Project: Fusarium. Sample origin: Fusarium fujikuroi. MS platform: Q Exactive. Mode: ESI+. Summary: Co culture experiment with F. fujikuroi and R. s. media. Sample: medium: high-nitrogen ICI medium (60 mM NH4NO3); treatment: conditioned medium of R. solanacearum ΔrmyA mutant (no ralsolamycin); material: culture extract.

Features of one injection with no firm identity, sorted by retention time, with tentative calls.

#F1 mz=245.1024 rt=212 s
57.035 (0.05) [C3H5O+] 70.066 (0.04) 73.066 (0.18) [C4H9O+] 85.029 (1.00) [C4H5O2+] 86.032 (0.05) 101.024 (0.08) [C4H5O3+] 101.060 (0.04) [C5H9O2+] 103.040 (0.07) [C4H7O3+] 113.024 (0.04) [C5H5O3+] 113.060 (0.06) [C6H9O2+] 115.076 (0.12) [C6H11O2+] 117.055 (0.06) [C5H9O3+] 120.081 (0.05) 131.034 (0.42) [C5H7O4+] 152.989 (0.05) 185.081 (0.06) [C9H13O4+] 245.101 (0.19) [C11H17O6+ (precursor)]
What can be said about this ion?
Ion formula probably C11H17O6+. This ion alone may not settle the call. Estimated probability 0.52.

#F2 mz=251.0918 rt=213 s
71.050 (0.07) [C4H7O+] 73.066 (0.21) [C4H9O+] 95.050 (0.16) [C6H7O+] 107.050 (0.23) [C7H7O+] 117.055 (0.11) [C5H9O3+] 121.029 (0.60) [C7H5O2+] 131.071 (0.12) [C6H11O3+] 135.044 (0.58) [C8H7O2+] 143.071 (0.42) 151.039 (1.00) [C8H7O3+] 152.042 (0.09) 179.034 (0.53) [C9H7O4+] 181.086 (0.08) [C10H13O3+] 211.145 (0.13) 215.092 (0.09) 233.081 (0.13) [C13H13O4+] 235.108 (0.66) 251.091 (0.14) [C13H15O5+ (precursor)]
What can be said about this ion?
Ion formula probably C13H15O5+. This ion alone may not settle the call. Estimated probability 0.51.

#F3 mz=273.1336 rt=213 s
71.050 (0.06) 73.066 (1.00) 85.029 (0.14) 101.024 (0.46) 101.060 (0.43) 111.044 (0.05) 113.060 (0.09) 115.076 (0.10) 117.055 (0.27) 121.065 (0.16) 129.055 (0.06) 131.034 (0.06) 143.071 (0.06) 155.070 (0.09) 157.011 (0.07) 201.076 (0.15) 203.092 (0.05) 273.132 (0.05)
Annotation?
Ranked ion formulas (unconfirmed): C13H21O6+ (score 0.78, explains 96%). The first would be C13H20O6 as [M+H]+. If C13H21O6+: peaks explained: 203.092 C9H15O5+, 201.076 C9H13O5+, 155.070 C8H11O3+, 131.034 C5H7O4+, 129.055 C6H9O3+, 121.065 C8H9O+, 117.055 C5H9O3+, 115.076 C6H11O2+, 113.060 C6H9O2+, 111.044 C6H7O2+, 101.060 C5H9O2+, 101.024 C4H5O3+, 85.029 C4H5O2+, 73.066 C4H9O+, 71.050 C4H7O+. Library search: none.

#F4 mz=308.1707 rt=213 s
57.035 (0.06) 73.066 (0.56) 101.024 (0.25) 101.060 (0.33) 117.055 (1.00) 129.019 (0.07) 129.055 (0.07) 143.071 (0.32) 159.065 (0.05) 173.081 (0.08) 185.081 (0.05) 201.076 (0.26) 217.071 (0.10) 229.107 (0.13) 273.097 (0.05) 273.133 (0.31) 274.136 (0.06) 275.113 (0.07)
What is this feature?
Ranked ion formulas (unconfirmed): C13H26NO7+ (score 0.67, explains 74%). The first would be C13H22O7 as [M+NH4]+. If C13H26NO7+: assigned ions: 273.133 C13H21O6+, 229.107 C11H17O5+, 173.081 C8H13O4+, 159.065 C7H11O4+, 129.055 C6H9O3+, 129.019 C5H5O4+, 117.055 C5H9O3+, 101.060 C5H9O2+, 101.024 C4H5O3+, 73.066 C4H9O+, 57.035 C3H5O+. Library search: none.

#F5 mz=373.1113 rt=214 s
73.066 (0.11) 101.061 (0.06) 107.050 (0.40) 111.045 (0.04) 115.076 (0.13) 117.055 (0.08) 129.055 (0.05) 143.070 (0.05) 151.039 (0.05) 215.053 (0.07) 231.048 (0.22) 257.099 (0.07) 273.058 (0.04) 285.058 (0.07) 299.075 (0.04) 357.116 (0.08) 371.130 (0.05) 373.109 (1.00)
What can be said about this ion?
Low-mass fragments fit 117.055 C5H9O3+, 101.061 C5H9O2+, 73.066 C4H9O+. Ranked ion formulas (unconfirmed): C14H22NaO10+ (score 0.46, explains 93%); C20H21O5S+ (score 0.38, explains 93%). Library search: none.

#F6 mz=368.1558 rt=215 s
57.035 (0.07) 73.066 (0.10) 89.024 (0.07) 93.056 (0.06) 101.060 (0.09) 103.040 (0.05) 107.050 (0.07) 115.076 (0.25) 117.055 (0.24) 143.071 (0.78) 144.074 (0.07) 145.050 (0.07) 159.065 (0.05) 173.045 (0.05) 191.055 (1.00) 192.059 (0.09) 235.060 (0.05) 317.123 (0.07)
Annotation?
Low-mass fragments fit 117.055 C5H9O3+, 101.060 C5H9O2+, 93.056 C3H9O3+, 89.024 C3H5O3+, 73.066 C4H9O+, 57.035 C3H5O+. No confident formula. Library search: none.

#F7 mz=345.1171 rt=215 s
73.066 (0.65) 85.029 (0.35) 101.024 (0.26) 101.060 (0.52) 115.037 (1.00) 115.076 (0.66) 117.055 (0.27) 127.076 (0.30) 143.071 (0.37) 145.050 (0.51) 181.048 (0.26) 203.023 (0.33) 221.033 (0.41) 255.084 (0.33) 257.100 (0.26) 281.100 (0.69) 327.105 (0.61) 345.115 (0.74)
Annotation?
Low-mass fragments fit 117.055 C5H9O3+, 101.060 C5H9O2+, 101.024 C4H5O3+, 85.029 C4H5O2+, 73.066 C4H9O+. Ranked ion formulas (unconfirmed): C14H18N4NaO5+ (score 0.10, explains 94%). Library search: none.

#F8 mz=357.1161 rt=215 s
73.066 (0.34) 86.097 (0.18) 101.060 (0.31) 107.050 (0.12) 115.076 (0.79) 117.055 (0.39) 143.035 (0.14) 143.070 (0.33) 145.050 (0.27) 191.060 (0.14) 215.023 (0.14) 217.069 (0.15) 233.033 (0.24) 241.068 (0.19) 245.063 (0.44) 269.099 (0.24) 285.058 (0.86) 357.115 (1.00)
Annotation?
Low-mass fragments fit 117.055 C5H9O3+, 101.060 C5H9O2+, 86.097 C5H12N+, 73.066 C4H9O+. No confident formula. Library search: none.
